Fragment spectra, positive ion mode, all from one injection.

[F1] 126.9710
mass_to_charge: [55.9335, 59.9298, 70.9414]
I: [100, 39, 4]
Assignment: Ion formula probably C3H5Cl2O+. Much of the strong signal is not assigned to this ion. Retention time: 0.6 min.

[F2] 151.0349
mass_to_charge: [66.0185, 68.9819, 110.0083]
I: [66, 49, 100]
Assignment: Ion formula probably C3H7N2O5+. This ion alone may not settle the call. Confidence 0.70. Retention time: 1.4 min.
Annotated peaks: 110.0083 = CH4NO5+ loss of C2H3N

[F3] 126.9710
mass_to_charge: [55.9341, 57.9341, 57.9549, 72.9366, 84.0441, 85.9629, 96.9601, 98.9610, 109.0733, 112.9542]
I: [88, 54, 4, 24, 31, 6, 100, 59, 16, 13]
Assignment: Reads as inorganic or metal-containing ion. Confidence 0.80. Retention time: 1.0 min.

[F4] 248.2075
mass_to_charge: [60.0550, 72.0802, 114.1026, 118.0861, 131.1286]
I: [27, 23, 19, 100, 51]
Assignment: Small ions: 131.1286 C5H15N4+, 72.0802 C4H10N+. Ranked ion formulas (unconfirmed): C10H26N5O2+, score 0.45. Retention time: 1.4 min.

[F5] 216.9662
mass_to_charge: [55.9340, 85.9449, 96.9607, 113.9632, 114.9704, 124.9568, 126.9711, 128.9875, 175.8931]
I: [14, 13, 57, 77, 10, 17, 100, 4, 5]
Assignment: Reads as inorganic or metal-containing ion. Confidence 0.80. Retention time: 1.8 min.

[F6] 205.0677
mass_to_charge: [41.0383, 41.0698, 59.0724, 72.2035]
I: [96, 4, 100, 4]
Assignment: Composition C6H14NaO6+; not identified further. This ion alone may not settle the call. Much of the strong signal is not assigned to this ion. Retention time: 1.5 min.

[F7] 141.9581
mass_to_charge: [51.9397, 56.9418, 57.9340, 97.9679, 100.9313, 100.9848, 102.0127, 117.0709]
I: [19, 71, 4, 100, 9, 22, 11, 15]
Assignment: Reads as inorganic or metal-containing ion. Confidence 0.80. Retention time: 1.0 min.

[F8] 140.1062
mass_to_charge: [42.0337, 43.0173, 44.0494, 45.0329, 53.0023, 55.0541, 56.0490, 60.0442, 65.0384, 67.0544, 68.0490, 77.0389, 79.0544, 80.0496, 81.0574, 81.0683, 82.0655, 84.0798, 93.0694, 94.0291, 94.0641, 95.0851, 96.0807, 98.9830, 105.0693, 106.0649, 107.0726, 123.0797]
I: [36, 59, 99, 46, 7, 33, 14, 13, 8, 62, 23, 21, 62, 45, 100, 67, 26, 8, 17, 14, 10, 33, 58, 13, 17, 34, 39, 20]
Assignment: C8H14NO+; most likely C8H13NO as [M+H]+. No structure assigned. Confidence 0.72. Retention time: 2.1 min.
Annotated peaks: 123.0797 = C8H11O+ loss of NH3; 107.0726 = C7H9N+•; 106.0649 = C7H8N+ loss of CH6O; 105.0693 = C8H9+ loss of H2O + NH3; 96.0807 = C6H10N+ loss of C2H4O; 95.0851 = C7H11+ loss of CH3NO; 94.0641 = C6H8N+ loss of C2H6O; 93.0694 = C7H9+ loss of CH5NO; 84.0798 = C5H10N+ loss of C3H4O; 82.0655 = C5H8N+ loss of C3H6O; 80.0496 = C5H6N+ loss of C3H8O; 79.0544 = C6H7+ loss of C2H7NO; 77.0389 = C6H5+ loss of C2H9NO; 68.0490 = C4H6N+ loss of C4H8O; 67.0544 = C5H7+ loss of C3H7NO; 65.0384 = C5H5+ loss of C3H9NO; 60.0442 = C2H6NO+ loss of C6H8; 56.0490 = C3H6N+ loss of C5H8O; 55.0541 = C4H7+ loss of C4H7NO; 53.0023 = C3HO+ loss of C5H13N; 45.0329 = C2H5O+ loss of C6H9N; 44.0494 = C2H6N+ loss of C6H8O; 43.0173 = C2H3O+ loss of C6H11N; 42.0337 = C2H4N+ loss of C6H10O

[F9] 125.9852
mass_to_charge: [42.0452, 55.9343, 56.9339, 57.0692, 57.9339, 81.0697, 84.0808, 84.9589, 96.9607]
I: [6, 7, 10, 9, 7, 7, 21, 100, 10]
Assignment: Reads as inorganic or metal-containing ion. Confidence 0.80. Retention time: 0.5 min.

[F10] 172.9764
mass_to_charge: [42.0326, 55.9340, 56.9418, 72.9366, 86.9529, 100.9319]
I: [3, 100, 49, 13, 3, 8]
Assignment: Reads as inorganic or metal-containing ion. Confidence 0.80. Retention time: 0.0 min.

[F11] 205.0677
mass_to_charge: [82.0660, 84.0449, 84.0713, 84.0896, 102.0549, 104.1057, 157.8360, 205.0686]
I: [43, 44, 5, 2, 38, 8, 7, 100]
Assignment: Ion formula probably C6H14NaO6+. This scan alone may not settle the call. Much of the strong signal is not assigned to this ion. Retention time: 1.5 min.

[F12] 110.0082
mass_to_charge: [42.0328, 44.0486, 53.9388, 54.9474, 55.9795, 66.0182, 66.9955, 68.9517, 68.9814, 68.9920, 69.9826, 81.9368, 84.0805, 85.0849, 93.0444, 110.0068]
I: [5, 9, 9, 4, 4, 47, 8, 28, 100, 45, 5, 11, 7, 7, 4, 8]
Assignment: Ion formula probably CH4NO5+. Much of the strong signal is not assigned to this ion. Retention time: 1.4 min.

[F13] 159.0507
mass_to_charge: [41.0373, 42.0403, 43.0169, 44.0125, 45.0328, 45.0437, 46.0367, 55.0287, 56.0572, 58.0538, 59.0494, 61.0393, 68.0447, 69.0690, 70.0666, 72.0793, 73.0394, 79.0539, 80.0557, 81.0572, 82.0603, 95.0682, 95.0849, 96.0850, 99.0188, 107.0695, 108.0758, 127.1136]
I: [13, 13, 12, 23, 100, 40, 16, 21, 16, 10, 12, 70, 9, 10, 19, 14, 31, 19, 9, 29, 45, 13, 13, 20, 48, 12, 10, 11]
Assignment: Tentatively Allantoin, NC(=O)NC1N=C(O)N=C1O (C4H6N4O3, [M+H]+). Confidence 0.58. Retention time: 1.6 min.
Annotated peaks: 99.0188 = C3H3N2O2+ loss of CH4N2O; 73.0394 = C2H5N2O+ loss of C2H2N2O2; 55.0287 = C2H3N2+ loss of C2H4N2O3; 45.0328 = C2H5O+ loss of C2H2N4O2; 44.0125 = CH2NO+ loss of C3H5N3O2; 43.0169 = C2H3O+ loss of C2H4N4O2
Candidates for C4H6N4O3 [M+H]+, with the chance of each: Allantoin, NC(=O)NC1N=C(O)N=C1O (58%); N-carbamoyl-N'-(methylideneamino)oxamide, C=NNC(=O)C(=O)NC(N)=O (4%); not listed (38%)

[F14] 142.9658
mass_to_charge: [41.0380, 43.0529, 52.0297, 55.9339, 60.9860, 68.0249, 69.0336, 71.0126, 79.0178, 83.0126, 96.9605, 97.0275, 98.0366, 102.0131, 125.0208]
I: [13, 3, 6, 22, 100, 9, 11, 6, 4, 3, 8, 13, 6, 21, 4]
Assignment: Ion formula probably C3H5Cl2O2+. Much of the strong signal is not assigned to this ion. Retention time: 0.4 min.

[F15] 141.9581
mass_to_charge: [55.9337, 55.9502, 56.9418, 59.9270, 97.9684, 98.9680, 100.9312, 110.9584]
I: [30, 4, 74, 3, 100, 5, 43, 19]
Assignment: Reads as inorganic or metal-containing ion. Confidence 0.80. Retention time: 0.5 min.

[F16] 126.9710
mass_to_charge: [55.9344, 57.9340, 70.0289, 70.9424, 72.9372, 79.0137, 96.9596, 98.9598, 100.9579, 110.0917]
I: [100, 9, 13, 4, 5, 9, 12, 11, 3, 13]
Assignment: Reads as inorganic or metal-containing ion. Confidence 0.80. Retention time: 0.1 min.

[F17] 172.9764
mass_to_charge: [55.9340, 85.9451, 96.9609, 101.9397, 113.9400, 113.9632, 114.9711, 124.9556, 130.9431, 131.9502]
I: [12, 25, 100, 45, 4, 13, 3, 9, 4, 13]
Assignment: Reads as inorganic or metal-containing ion. Confidence 0.80. Retention time: 0.8 min.

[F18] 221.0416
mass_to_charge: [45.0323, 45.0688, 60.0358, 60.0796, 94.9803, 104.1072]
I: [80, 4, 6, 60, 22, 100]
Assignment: Composition C6H14KO6+; not identified further. This ion alone may not settle the call. Much of the strong signal is not assigned to this ion. Retention time: 1.5 min.

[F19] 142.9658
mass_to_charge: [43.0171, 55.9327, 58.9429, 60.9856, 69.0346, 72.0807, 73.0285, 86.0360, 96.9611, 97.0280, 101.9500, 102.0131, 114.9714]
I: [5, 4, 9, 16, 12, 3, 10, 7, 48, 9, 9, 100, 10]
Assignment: Ion formula probably C3H5Cl2O2+. Retention time: 1.0 min.

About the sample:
Sample origin: Aspergillus section Flavi
MS platform: Agilent Quadrupole Time-of-Flight LC/MS
Sample: extract: isopropanol:ethyl acetate (1:3) with 1% formic acid; material: agar culture plugs; time: 7 days; medium: Czapek yeast agar (CYA)
Dataset: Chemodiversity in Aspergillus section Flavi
